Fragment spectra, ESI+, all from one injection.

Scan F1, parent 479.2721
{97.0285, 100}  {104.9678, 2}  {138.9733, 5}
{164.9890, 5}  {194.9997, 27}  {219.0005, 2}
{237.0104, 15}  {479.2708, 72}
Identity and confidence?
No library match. Tentative formulas, best first: C20H39N4O9+, score 0.16. By mass alone: 97.0285 C5H5O2+. RT 327 s.

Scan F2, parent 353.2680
{80.9480, 12}  {81.0701, 14}(C6H9+)  {90.9766, 8}
{95.0855, 10}(C7H11+)  {107.0855, 8}(C8H11+)  {109.1012, 8}(C8H13+)
{135.1168, 8}(C10H15+)  {243.2108, 7}(C18H27+)  {261.2211, 18}(C18H29O+)
{353.2669, 100}(C21H37O4+ (precursor))
Best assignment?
Likely the lipid MG 18:3 (C21H36O4, [M+H]+). RT 336 s.

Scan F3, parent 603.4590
{84.0445, 40}(C4H6NO+)  {96.0445, 32}(C5H6NO+)  {126.0551, 33}(C6H8NO2+)
{144.0656, 100}(C6H10NO3+)  {264.1955, 18}(C16H26NO2+)  {282.2057, 42}(C16H28NO3+)
{294.2069, 47}(C17H28NO3+)  {324.2173, 14}(C18H30NO4+)  {342.2268, 24}(C18H32NO5+)
{585.4474, 11}(C32H61N2O7+)
Best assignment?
Tentative composition C32H63N2O8+. RT 347 s.

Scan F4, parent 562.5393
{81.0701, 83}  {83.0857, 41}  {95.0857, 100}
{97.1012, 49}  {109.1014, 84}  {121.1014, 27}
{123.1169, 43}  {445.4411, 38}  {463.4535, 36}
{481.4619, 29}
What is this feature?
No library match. Formula: undetermined. By mass alone: 123.1169 C9H15+, 121.1014 C9H13+, 109.1014 C8H13+, 97.1012 C7H13+, 95.0857 C7H11+, 83.0857 C6H11+, 81.0701 C6H9+. RT 350 s.

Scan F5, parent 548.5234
{81.0701, 79}(C6H9+)  {83.0857, 36}(C6H11+)  {95.0856, 100}(C7H11+)
{97.1013, 40}(C7H13+)  {109.1013, 69}(C8H13+)  {121.1012, 26}(C9H13+)
{123.1169, 32}(C9H15+)  {445.4401, 33}(C31H57O+)  {463.4509, 21}(C31H59O2+)
{481.4623, 24}(C31H61O3+)
What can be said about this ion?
Tentative composition C32H70NO5+. RT 350 s.

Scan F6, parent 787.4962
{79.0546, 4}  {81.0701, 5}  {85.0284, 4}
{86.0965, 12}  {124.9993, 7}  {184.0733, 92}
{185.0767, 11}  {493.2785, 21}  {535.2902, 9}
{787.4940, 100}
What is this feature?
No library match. Formula: undetermined. By mass alone: 86.0965 C5H12N+, 81.0701 C6H9+. RT 453 s.

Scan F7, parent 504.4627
{75.0443, 34}(C3H7O2+)  {81.0701, 77}(C6H9+)  {83.0858, 72}(C6H11+)
{95.0856, 96}(C7H11+)  {97.1012, 100}(C7H13+)  {109.1012, 74}(C8H13+)
{111.1169, 60}(C8H15+)  {123.1168, 41}(C9H15+)  {125.1324, 28}(C9H17+)
{337.3472, 27}
What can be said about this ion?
Tentatively the lipid MG 26:0;O (C29H58O5, [M+NH4]+). RT 462 s.

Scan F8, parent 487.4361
{75.0444, 28}(C3H7O2+)  {81.0701, 99}(C6H9+)  {83.0857, 81}(C6H11+)
{95.0855, 99}(C7H11+)  {97.1012, 100}(C7H13+)  {109.1011, 71}(C8H13+)
{111.1168, 58}(C8H15+)  {123.1166, 37}(C9H15+)  {135.1171, 19}(C10H15+)
{137.1326, 22}(C10H17+)
Identity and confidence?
C29H59O5+; most likely C29H58O5 as [M+H]+. No structure assigned. RT 463 s.

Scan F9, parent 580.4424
{85.0284, 9}(C4H5O2+)  {87.0442, 97}(C4H7O2+)  {97.0285, 100}(C5H5O2+)
{99.0439, 22}(C5H7O2+)  {115.0392, 38}(C5H7O3+)  {117.0551, 5}(C5H9O3+)
{129.0548, 7}(C6H9O3+)  {211.0600, 15}(C10H11O5+)  {383.2398, 4}
What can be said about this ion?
C30H62NO9+; most likely C30H58O9 as [M+NH4]+. No structure assigned. RT 464 s.

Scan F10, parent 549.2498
{448.2267, 7}(C31H30NO2+)  {461.1992, 3}  {476.2188, 11}(C30H28N4O2+•)
{477.2648, 33}(C31H33N4O+)  {489.2263, 4}(C31H29N4O2+)  {503.2454, 30}(C32H31N4O2+)
{505.2596, 17}(C32H33N4O2+)  {521.2547, 14}(C32H33N4O3+)  {531.2391, 3}(C33H31N4O3+)
{549.2496, 100}(C33H33N4O4+ (precursor))
What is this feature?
Tentative composition C33H33N4O4+. RT 466 s.
Ranked candidates for C33H32N4O4 [M+H]+: C=Cc1c(C)c2cc3nc4c5c6[nH]c(cc7nc(cc1[nH]2)C(C)=C7CC)c(C)c6C(=O)OC5(O)C(=O)CCC4C3C (9%); C=CC1=C(C)c2cc3[nH]c(c4c5[nH]c(cc6nc(cc1n2)C(C)=C6CC)c(C)c5C(=O)OC4=O)C(CCC=O)C3C (in silico) (5%); other (86%)

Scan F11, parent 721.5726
{115.0866, 100}(C5H11N2O+)  {116.0707, 17}(C5H10NO2+)  {265.2513, 7}
{307.2276, 7}(C19H31O3+)  {379.3328, 29}(C23H43N2O2+)  {380.3151, 8}(C23H42NO3+)
{397.3422, 15}(C23H45N2O3+)  {685.5466, 6}  {703.5586, 36}
{721.5703, 12}(C42H77N2O7+ (precursor))
Best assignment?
Tentative composition C42H77N2O7+. RT 474 s.

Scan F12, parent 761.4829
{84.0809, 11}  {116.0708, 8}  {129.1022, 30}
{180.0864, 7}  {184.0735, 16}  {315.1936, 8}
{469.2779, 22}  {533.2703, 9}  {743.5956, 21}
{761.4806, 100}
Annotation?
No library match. Formula: undetermined. By mass alone: 116.0708 C5H10NO2+, 84.0809 C5H10N+. RT 497 s.

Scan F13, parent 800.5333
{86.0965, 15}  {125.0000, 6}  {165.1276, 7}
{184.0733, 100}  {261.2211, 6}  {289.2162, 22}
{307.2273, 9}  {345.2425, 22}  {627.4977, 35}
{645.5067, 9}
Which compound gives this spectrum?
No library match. Formula: undetermined. By mass alone: 165.1276 C11H17O+, 86.0965 C5H12N+. RT 507 s.

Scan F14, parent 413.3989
{81.0701, 73}(C6H9+)  {83.0856, 69}(C6H11+)  {95.0855, 100}(C7H11+)
{97.1012, 55}(C7H13+)  {109.1012, 62}(C8H13+)  {111.1168, 30}(C8H15+)
{123.1166, 34}(C9H15+)  {125.1324, 12}(C9H17+)  {137.1326, 20}(C10H17+)
{359.3672, 13}(C26H47+)
Which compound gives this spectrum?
C26H53O3+; most likely C26H52O3 as [M+H]+. No structure assigned. RT 513 s.

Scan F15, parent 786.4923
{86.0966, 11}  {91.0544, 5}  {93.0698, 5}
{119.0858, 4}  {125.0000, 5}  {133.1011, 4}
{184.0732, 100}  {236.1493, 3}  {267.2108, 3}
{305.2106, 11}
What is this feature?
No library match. Formula: undetermined. By mass alone: 93.0698 C7H9+, 91.0544 C7H7+, 86.0966 C5H12N+. RT 514 s.

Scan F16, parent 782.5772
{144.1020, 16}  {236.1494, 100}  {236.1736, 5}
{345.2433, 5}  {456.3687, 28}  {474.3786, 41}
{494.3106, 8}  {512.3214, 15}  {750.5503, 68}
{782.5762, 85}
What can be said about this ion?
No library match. Formula: undetermined. Losses from the precursor: CH4O to 750.5503. By mass alone: 144.1020 C7H14NO2+. RT 516 s.

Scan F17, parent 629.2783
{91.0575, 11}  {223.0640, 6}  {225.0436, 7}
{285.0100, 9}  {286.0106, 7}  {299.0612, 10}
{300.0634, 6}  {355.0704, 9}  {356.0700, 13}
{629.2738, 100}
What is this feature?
Likely siloxane background ion. RT 521 s.

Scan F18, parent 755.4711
{79.0543, 3}(C6H7+)  {81.0700, 4}(C6H9+)  {85.0285, 4}(C4H5O2+)
{91.0391, 3}(C3H7O3+)  {477.2445, 7}(C24H38NaO8+)  {491.2622, 15}
{505.2769, 8}(C26H42NaO8+)  {652.5603, 5}  {668.5579, 17}
{755.4705, 100}(C42H68NaO10+ (precursor))
What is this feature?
Tentative composition C42H68NaO10+. RT 522 s.

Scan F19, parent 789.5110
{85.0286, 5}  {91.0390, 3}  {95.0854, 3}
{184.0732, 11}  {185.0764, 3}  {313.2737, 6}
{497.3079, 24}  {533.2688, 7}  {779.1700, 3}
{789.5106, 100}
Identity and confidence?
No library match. Formula: undetermined. By mass alone: 95.0854 C7H11+, 91.0390 C3H7O3+, 85.0286 C4H5O2+. RT 528 s.

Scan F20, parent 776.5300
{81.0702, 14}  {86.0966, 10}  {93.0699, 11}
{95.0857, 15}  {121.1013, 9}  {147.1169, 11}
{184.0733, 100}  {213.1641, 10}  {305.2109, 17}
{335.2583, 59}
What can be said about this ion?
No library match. Formula: undetermined. By mass alone: 147.1169 C11H15+, 121.1013 C9H13+, 95.0857 C7H11+, 93.0699 C7H9+, 86.0966 C5H12N+, 81.0702 C6H9+. RT 528 s.

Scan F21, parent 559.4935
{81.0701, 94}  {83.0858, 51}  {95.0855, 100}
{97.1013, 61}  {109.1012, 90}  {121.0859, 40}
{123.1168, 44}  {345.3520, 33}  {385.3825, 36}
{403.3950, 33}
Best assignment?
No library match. Tentative formulas, best first: C33H67O6+, score 0.52. The first would be C33H66O6 as [M+H]+. Assuming C33H67O6+: fragments: 123.1168 C9H15+, 121.0859 C5H13O3+, 109.1012 C8H13+, 97.1013 C7H13+, 95.0855 C7H11+, 83.0858 C6H11+, 81.0701 C6H9+. RT 528 s.

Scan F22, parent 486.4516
{81.0700, 87}(C6H9+)  {83.0857, 55}(C6H11+)  {95.0855, 100}(C7H11+)
{97.1012, 61}(C7H13+)  {109.1012, 68}(C8H13+)  {123.1169, 36}(C9H15+)
{135.1167, 45}(C10H15+)  {149.1325, 31}(C11H17+)  {359.3675, 54}(C26H47+)
{377.3777, 55}(C26H49O+)
Best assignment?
C29H60NO4+; most likely C29H56O4 as [M+NH4]+. No structure assigned. RT 556 s.

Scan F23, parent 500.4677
{81.0701, 89}(C6H9+)  {83.0857, 51}(C6H11+)  {95.0855, 92}(C7H11+)
{97.1012, 57}(C7H13+)  {109.1013, 61}(C8H13+)  {123.1168, 39}(C9H15+)
{135.1168, 46}(C10H15+)  {359.3665, 79}  {377.3780, 100}
{451.4139, 57}(C29H55O3+)
Annotation?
C30H62NO4+; most likely C30H58O4 as [M+NH4]+. No structure assigned. RT 556 s.

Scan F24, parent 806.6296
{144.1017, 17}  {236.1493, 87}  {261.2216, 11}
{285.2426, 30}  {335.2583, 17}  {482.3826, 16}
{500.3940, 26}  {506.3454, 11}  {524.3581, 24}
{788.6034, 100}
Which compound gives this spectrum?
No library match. Formula: undetermined. RT 558 s.

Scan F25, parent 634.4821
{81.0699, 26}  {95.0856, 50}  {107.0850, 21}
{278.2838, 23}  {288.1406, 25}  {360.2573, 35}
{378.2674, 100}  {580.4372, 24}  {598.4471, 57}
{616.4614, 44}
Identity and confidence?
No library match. Formula: undetermined. By mass alone: 107.0850 C8H11+, 95.0856 C7H11+, 81.0699 C6H9+. RT 559 s.

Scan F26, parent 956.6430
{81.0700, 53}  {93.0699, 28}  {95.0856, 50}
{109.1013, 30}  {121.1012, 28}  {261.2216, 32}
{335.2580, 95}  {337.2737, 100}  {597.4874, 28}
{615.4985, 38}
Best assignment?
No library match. Formula: undetermined. By mass alone: 121.1012 C9H13+, 109.1013 C8H13+, 95.0856 C7H11+, 93.0699 C7H9+, 81.0700 C6H9+. RT 561 s.

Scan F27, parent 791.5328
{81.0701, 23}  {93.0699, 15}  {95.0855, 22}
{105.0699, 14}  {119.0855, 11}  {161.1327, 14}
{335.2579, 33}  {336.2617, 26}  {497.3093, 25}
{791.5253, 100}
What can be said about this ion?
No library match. Formula: undetermined. By mass alone: 161.1327 C12H17+, 119.0855 C9H11+, 105.0699 C8H9+, 95.0855 C7H11+, 93.0699 C7H9+, 81.0701 C6H9+. RT 561 s.

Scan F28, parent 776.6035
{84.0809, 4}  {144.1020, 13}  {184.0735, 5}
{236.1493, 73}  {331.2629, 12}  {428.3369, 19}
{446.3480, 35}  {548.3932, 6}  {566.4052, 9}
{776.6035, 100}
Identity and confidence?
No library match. Formula: undetermined. By mass alone: 144.1020 C7H14NO2+, 84.0809 C5H10N+. RT 564 s.

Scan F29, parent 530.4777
{81.0701, 46}(C6H9+)  {89.0597, 32}  {95.0855, 51}(C7H11+)
{99.0441, 100}(C5H7O2+)  {103.0754, 37}(C5H11O2+)  {127.0754, 34}(C7H11O2+)
{357.3519, 40}  {375.3622, 79}  {393.3726, 41}
{431.3889, 33}(C29H51O2+)
What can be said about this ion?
C31H64NO5+; most likely C31H60O5 as [M+NH4]+. No structure assigned. RT 566 s.

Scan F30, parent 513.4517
{81.0700, 52}(C6H9+)  {89.0596, 35}  {95.0856, 43}(C7H11+)
{99.0440, 100}(C5H7O2+)  {103.0754, 32}(C5H11O2+)  {107.0855, 31}(C8H11+)
{121.1009, 33}(C9H13+)  {127.0756, 28}(C7H11O2+)  {357.3512, 34}
{375.3623, 57}
Which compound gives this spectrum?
Tentative composition C31H61O5+. RT 569 s.

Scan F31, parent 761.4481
{184.0735, 15}(C9H12O4+•)  {217.9877, 4}  {325.2347, 16}(C17H34NaO4+)
{406.3326, 4}  {454.1115, 4}  {535.4330, 100}
{535.5141, 6}  {551.2487, 6}(C23H44NaO11S+)  {580.1316, 4}
{761.4495, 7}(C37H70NaO12S+ (precursor))
Which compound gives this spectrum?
Likely the lipid SQDG 28:0 (C37H70O12S, [M+Na]+). RT 577 s.

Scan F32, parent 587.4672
{81.0701, 42}(C6H9+)  {93.0699, 24}(C7H9+)  {95.0855, 37}(C7H11+)
{107.0854, 22}(C8H11+)  {109.1013, 24}(C8H13+)  {121.1012, 26}(C9H13+)
{133.1012, 21}(C10H13+)  {135.1168, 28}(C10H15+)  {569.4562, 25}(C37H61O4+)
{587.4668, 100}(C37H63O5+ (precursor))
Best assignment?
Tentative composition C37H63O5+. Class: Glycerolipids. RT 579 s.

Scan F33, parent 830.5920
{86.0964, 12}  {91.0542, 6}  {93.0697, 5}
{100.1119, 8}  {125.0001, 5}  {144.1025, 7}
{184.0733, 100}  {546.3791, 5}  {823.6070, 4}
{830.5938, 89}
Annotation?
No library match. Formula: undetermined. By mass alone: 144.1025 C7H14NO2+, 100.1119 C6H14N+, 91.0542 C7H7+, 86.0964 C5H12N+. RT 586 s.

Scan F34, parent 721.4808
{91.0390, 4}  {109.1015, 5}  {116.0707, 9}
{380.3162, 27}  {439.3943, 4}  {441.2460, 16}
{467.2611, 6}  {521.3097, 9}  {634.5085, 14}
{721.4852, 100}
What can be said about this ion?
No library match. Formula: undetermined. By mass alone: 116.0707 C5H10NO2+, 109.1015 C8H13+, 91.0390 C3H7O3+. RT 591 s.

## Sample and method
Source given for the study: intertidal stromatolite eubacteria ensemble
Instrument: Q Exactive
Preparation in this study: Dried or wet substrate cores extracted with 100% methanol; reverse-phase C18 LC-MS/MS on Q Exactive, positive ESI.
Sample metadata: setting: Lower of pool; time: day 1; material: stromatolite substrate core; method: C18 reverse phase, positive ESI, Q Exactive; core depth: bottom; extract: methanol (100%)
Data set: South African (Nov 2018) and San Diego (Jan 2019) stromatolites tissue/substrate only ESI+
